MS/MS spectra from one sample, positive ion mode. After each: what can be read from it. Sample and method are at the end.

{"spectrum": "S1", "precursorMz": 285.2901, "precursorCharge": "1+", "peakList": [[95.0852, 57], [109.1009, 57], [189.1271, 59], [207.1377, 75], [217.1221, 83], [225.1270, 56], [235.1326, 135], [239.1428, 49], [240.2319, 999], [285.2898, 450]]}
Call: Likely N-[3-(Dimethylamino)propyl]dodecanamide, CCCCCCCCCCCC(=O)NCCCN(C)C or a close isomer (C17H36N2O, [M+H]+). Confidence 0.79. Retention time: 442 s.
Peak assignments: m/z 285.2898 C17H37N2O+ (precursor); m/z 240.2319 C15H30NO+ (loss of C2H7N); m/z 109.1009 C8H13+; m/z 95.0852 C7H11+
Candidates for C17H36N2O [M+H]+, with the chance of each: N-[3-(Dimethylamino)propyl]dodecanamide, CCCCCCCCCCCC(=O)NCCCN(C)C 33%; none of these 67%

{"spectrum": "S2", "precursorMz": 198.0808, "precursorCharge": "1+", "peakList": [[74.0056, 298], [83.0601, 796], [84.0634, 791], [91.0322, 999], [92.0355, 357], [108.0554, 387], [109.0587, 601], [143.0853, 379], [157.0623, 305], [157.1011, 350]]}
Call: Composition C7H12N5S+; not identified further. Some main peaks are unassigned, so the spectrum may be mixed. Retention time: 445 s.

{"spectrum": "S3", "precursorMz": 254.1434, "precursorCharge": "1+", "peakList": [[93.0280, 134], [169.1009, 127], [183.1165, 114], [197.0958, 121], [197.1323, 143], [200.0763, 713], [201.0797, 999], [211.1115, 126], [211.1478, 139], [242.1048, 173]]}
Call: Reads as calcium adduct ion (CaC12H24NO2+). Confidence 0.50. Retention time: 446 s.

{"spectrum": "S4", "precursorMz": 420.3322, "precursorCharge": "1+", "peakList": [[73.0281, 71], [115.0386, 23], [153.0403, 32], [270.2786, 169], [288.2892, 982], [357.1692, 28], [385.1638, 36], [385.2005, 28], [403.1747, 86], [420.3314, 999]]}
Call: Best ion formula, uncertain: C22H46NO6+. Confidence 0.81. Retention time: 447 s.
Peak assignments: m/z 420.3314 C22H46NO6+ (precursor); m/z 288.2892 C17H38NO2+; m/z 270.2786 C17H36NO+; m/z 73.0281 C3H5O2+

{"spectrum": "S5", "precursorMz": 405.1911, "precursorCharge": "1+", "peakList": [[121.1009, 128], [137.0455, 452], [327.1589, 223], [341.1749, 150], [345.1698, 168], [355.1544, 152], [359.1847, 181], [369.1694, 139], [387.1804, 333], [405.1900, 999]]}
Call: Ion C22H29O7+, likely [M+H]+ of C22H28O7; structure open. Confidence 0.72. Retention time: 450 s.
Peak assignments: m/z 405.1900 C22H29O7+ (precursor); m/z 387.1804 C22H27O6+ (loss of H2O); m/z 369.1694 C22H25O5+ (loss of 2 H2O); m/z 359.1847 C21H27O5+ (loss of CH2O2); m/z 345.1698 C20H25O5+ (loss of C2H4O2); m/z 341.1749 C21H25O4+ (loss of CH2O2 + H2O); m/z 327.1589 C20H23O4+ (loss of C2H6O3); m/z 121.1009 C9H13+

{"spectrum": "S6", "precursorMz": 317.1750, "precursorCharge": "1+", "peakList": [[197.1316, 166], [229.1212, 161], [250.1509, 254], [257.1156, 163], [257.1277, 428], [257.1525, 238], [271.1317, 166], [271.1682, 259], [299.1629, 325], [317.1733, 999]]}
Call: Composition C19H25O4+; not identified further. Confidence 1.00. Retention time: 450 s.
Peak assignments: m/z 317.1733 C19H25O4+ (precursor); m/z 299.1629 C19H23O3+ (loss of H2O); m/z 271.1682 C18H23O2+ (loss of CH2O2); m/z 271.1317 C17H19O3+ (loss of C2H6O); m/z 257.1525 C17H21O2+ (loss of C2H4O2); m/z 229.1212 C15H17O2+ (loss of C4H8O2); m/z 197.1316 C15H17+

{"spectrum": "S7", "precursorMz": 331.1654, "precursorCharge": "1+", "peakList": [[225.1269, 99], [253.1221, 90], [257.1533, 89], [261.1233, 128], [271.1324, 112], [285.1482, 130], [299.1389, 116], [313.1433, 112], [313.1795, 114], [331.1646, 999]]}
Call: Reads as calcium adduct ion (CaC12H27N4O4+). Confidence 0.52. Retention time: 451 s.

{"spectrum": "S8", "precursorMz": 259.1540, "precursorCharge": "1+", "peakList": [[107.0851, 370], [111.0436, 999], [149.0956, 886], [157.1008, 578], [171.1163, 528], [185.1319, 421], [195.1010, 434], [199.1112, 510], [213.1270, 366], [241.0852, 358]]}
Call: Ion C13H23O5+, likely [M+H]+ of C13H22O5; structure open. A better scan would help confirm this. Confidence 0.91. Retention time: 453 s.
Peak assignments: m/z 195.1010 C11H15O3+ (loss of C2H8O2); m/z 157.1008 C12H13+; m/z 149.0956 C10H13O+; m/z 111.0436 C6H7O2+; m/z 107.0851 C8H11+

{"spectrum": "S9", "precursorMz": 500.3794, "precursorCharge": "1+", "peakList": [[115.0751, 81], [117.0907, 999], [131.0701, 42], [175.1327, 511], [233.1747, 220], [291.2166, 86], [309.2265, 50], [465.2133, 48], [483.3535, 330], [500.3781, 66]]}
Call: [M+NH4]+ of C24H50O9, probably PPG (8), CC(O)COC(C)COC(C)COC(C)COC(C)COC(C)COC(C)COC(C)CO. Confidence 0.74. Retention time: 453 s.
Peak assignments: m/z 500.3781 C24H54NO9+ (precursor); m/z 309.2265 C15H33O6+; m/z 233.1747 C12H25O4+; m/z 175.1327 C9H19O3+; m/z 131.0701 C6H11O3+; m/z 117.0907 C6H13O2+; m/z 115.0751 C6H11O2+
Candidates for C24H50O9 [M+NH4]+, with the chance of each: PPG (8), CC(O)COC(C)COC(C)COC(C)COC(C)COC(C)COC(C)COC(C)CO 74%; OCCCOCCCOCCCOCCCOCCCOCCCOCCCOCCCO 5%; CC(O)COC(C)COC(C)COC(C)COCC(C)OCC(C)OCC(C)OCC(C)O 4%; none of these 17%

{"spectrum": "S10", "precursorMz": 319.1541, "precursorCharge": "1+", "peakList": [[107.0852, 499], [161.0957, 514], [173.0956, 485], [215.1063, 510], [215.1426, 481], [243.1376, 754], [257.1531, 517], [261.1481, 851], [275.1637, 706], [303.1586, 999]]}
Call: Composition C18H23O5+; not identified further. Confidence 0.97. Retention time: 454 s.
Peak assignments: m/z 275.1637 C17H23O3+ (loss of CO2); m/z 261.1481 C16H21O3+ (loss of C2H2O2); m/z 257.1531 C17H21O2+ (loss of CH2O3); m/z 243.1376 C16H19O2+ (loss of C2H4O3); m/z 215.1426 C15H19O+; m/z 215.1063 C14H15O2+; m/z 173.0956 C12H13O+; m/z 161.0957 C11H13O+; m/z 107.0852 C8H11+

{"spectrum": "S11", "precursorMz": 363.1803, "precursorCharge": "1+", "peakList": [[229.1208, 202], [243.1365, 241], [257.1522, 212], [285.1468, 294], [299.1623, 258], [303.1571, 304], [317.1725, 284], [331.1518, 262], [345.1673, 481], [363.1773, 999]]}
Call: Ion C20H27O6+, likely [M+H]+ of C20H26O6; structure open. Confidence 0.86. Retention time: 456 s.
Peak assignments: m/z 363.1773 C20H27O6+ (precursor); m/z 257.1522 C17H21O2+; m/z 243.1365 C16H19O2+

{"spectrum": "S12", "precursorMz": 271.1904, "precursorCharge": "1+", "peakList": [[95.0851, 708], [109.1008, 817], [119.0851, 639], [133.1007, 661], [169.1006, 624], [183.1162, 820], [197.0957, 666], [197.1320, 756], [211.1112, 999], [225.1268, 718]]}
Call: Ion C15H27O4+, likely [M+H]+ of C15H26O4; structure open. A better scan would help confirm this. Confidence 0.78. Retention time: 459 s.
Peak assignments: m/z 183.1162 C14H15+ (loss of CH12O4); m/z 169.1006 C13H13+; m/z 133.1007 C10H13+; m/z 119.0851 C9H11+; m/z 109.1008 C8H13+; m/z 95.0851 C7H11+

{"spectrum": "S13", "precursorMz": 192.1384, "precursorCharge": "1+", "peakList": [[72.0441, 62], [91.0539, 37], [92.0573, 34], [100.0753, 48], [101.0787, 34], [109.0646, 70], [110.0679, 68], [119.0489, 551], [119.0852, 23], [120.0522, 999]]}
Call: Composition C12H18NO+; not identified further. Some main peaks are unassigned, so the spectrum may be mixed. Retention time: 459 s.

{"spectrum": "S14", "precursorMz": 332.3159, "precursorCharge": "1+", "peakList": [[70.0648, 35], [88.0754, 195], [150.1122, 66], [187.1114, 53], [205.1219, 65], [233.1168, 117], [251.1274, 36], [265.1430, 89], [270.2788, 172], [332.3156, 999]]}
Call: Best ion formula, uncertain: C19H42NO3+. Retention time: 464 s.

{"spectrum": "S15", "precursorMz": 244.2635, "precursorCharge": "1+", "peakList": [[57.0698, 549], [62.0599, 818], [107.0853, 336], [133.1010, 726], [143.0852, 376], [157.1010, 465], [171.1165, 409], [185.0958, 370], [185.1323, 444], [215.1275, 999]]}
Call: Ion C15H34NO+, likely [M+H]+ of C15H33NO; structure open. Some main peaks are unassigned, so the spectrum may be mixed. Retention time: 464 s.

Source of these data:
Mass spectrometer: Orbitrap Fusion Lumos
Preparation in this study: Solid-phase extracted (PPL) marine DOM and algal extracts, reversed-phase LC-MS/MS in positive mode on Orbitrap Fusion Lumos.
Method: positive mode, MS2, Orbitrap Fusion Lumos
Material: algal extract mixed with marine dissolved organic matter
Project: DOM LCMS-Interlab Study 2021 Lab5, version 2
